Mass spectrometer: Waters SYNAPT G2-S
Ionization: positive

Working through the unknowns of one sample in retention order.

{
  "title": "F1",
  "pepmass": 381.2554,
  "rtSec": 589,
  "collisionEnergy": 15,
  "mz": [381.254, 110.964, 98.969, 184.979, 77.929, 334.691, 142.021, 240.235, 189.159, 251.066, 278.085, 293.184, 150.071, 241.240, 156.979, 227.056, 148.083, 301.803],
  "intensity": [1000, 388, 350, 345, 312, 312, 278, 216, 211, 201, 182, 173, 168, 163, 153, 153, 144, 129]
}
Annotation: Best ion formula, uncertain: C19H38KN2O3+. This ion alone may not settle the call.

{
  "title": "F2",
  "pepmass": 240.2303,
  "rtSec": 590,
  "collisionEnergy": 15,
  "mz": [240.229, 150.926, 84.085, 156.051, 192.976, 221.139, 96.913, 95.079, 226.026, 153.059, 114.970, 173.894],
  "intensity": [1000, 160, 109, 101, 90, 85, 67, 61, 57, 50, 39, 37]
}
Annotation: Best ion formula, uncertain: C15H30NO+. Possibly formed in the source.

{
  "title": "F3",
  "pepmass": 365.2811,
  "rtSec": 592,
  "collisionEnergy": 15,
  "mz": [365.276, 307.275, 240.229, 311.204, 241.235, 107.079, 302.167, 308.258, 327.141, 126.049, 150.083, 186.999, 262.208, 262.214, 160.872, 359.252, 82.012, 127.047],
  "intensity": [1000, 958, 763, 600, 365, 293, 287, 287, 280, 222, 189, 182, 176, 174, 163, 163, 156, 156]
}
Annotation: Best ion formula, uncertain: C19H38N2NaO3+. A better scan would help confirm this.

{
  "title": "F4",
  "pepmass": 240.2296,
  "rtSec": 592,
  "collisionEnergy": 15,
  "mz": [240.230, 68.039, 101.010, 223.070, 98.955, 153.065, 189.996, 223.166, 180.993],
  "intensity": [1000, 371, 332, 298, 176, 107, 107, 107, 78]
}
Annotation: Best ion formula, uncertain: C15H30NO+. Possibly formed in the source. Much of the strong signal is not assigned to this ion.

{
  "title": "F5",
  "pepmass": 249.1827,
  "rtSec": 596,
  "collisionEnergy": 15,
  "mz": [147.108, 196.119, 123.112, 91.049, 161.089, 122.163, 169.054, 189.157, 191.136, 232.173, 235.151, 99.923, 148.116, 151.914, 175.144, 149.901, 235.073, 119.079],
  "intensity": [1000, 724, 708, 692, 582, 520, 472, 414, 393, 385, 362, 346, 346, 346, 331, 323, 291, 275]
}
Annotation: No annotation.

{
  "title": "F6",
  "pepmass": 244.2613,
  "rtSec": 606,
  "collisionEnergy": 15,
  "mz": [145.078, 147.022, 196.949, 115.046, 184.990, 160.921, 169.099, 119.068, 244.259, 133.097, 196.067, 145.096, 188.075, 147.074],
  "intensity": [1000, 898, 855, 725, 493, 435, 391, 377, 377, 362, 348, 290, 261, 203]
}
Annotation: No confident match or formula.

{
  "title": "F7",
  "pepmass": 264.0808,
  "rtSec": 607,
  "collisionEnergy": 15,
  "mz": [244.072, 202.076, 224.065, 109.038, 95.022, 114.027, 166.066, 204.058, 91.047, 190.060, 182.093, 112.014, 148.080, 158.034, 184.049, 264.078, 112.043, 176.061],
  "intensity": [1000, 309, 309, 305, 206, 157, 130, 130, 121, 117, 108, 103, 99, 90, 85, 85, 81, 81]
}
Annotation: Losses from the precursor: HF to 244.072, C2H4O2 to 204.058.

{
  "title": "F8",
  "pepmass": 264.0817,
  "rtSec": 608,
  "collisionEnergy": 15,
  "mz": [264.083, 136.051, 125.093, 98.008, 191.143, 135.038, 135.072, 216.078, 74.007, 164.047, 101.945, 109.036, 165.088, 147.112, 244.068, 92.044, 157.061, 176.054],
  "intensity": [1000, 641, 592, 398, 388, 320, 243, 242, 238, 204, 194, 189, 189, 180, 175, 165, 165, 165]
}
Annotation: Losses from the precursor: CH4S to 216.078, C5H7NO3 to 135.038.

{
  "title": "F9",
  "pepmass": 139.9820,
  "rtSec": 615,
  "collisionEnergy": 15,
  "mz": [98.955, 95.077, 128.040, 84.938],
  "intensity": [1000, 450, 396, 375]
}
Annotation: Likely inorganic or metal-containing ion. A better scan would help confirm this.

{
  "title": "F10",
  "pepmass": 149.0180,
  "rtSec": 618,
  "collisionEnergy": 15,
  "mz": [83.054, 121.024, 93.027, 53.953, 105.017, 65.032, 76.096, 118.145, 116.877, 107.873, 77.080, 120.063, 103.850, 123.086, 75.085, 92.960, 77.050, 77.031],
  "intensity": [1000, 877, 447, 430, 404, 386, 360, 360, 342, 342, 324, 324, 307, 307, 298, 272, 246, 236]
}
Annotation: Losses from the precursor: CO to 121.024.

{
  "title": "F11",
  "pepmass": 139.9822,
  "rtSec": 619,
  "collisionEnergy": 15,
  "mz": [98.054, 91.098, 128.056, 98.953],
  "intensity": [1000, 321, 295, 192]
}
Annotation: Likely inorganic or metal-containing ion. A better scan would help confirm this.

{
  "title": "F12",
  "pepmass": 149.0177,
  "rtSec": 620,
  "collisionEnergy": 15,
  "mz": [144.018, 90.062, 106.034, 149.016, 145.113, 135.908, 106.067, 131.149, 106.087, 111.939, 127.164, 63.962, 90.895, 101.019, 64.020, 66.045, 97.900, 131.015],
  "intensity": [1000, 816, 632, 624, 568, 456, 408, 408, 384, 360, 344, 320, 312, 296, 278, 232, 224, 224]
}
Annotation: No annotation.

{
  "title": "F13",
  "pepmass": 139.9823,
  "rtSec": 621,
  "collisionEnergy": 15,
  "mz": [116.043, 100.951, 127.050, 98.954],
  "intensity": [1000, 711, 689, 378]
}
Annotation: Likely inorganic or metal-containing ion. A better scan would help confirm this.

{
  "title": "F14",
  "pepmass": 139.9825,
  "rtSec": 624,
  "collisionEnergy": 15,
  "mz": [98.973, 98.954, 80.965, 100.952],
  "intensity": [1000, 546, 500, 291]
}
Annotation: Likely inorganic or metal-containing ion.

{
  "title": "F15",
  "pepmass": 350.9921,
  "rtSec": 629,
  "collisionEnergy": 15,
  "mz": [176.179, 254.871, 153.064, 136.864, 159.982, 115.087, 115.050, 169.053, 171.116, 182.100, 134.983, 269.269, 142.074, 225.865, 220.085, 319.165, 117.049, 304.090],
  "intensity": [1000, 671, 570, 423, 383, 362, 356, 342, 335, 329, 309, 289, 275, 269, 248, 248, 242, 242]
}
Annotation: No confident match or formula.

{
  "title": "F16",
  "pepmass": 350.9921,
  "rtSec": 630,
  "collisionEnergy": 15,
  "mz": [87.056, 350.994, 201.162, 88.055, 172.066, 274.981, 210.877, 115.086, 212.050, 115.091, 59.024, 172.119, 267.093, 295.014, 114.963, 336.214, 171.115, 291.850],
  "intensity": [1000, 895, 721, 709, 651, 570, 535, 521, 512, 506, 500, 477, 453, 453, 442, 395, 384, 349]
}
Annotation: Unknown.

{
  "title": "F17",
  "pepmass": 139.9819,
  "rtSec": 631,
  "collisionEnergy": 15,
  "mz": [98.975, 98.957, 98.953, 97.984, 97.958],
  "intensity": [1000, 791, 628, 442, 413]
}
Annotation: Likely inorganic or metal-containing ion. A better scan would help confirm this.

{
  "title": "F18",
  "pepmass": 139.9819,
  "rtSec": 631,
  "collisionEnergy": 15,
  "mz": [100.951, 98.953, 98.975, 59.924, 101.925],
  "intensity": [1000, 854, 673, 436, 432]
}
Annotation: Likely inorganic or metal-containing ion. A better scan would help confirm this.

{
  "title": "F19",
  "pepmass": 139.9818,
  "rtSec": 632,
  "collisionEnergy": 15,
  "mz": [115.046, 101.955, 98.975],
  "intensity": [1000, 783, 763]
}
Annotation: Likely inorganic or metal-containing ion. A better scan would help confirm this.

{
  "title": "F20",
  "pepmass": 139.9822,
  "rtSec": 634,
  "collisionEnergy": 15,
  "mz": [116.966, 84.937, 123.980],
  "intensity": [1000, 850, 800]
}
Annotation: Likely inorganic or metal-containing ion. A better scan would help confirm this.

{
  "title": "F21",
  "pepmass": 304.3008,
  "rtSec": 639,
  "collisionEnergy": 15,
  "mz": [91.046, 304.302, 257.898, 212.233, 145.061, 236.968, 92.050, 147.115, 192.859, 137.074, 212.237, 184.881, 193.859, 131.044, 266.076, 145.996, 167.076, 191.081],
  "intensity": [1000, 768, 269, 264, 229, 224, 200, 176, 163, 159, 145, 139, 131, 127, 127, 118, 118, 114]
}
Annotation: Ion formula C21H38N+; adduct and structure open. A better scan would help confirm this. Much of the strong signal is not assigned to this ion.

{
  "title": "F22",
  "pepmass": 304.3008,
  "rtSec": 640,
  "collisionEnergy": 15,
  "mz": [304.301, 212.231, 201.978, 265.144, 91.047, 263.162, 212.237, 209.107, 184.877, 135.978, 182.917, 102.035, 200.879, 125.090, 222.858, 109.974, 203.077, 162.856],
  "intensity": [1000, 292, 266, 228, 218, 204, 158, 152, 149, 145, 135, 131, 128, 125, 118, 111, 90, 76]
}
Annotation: Ion formula C21H38N+; adduct and structure open. A better scan would help confirm this. Much of the strong signal is not assigned to this ion.

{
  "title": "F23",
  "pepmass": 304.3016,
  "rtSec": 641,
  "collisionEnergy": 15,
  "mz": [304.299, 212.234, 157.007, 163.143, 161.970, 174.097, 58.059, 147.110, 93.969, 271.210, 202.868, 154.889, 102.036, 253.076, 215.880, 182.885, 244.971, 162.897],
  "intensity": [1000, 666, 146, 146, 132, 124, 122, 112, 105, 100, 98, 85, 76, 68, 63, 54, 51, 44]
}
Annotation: Ion formula C21H38N+; adduct and structure open. A better scan would help confirm this.

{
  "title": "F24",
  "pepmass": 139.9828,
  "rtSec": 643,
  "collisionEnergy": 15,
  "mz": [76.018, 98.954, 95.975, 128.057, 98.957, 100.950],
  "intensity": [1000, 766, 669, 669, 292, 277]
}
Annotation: Likely inorganic or metal-containing ion. A better scan would help confirm this.

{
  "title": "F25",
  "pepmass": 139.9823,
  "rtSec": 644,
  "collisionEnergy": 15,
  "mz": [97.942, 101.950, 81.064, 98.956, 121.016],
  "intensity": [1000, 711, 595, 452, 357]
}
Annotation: Likely inorganic or metal-containing ion. A better scan would help confirm this.
